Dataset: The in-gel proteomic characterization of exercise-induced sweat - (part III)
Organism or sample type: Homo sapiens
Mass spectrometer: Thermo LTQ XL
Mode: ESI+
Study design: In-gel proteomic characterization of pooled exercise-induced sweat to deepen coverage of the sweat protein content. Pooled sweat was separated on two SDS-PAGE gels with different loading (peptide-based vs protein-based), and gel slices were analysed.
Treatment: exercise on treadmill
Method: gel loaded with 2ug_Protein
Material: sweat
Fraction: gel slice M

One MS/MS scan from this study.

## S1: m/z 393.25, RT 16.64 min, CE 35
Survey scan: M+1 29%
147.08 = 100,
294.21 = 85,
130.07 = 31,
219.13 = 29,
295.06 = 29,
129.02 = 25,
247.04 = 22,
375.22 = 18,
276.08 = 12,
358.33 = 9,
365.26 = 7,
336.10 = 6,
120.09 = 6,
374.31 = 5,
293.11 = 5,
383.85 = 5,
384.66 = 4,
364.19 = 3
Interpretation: Ion formula probably C20H33N4O4+. The call may need more than this one scan.
Chance of each structure for C20H32N4O4 [M+H]+: phenylalanylvalyllysine, CC(C)C(NC(=O)C(N)Cc1ccccc1)C(=O)NC(CCCCN)C(=O)O: 0.52 | other: 0.48
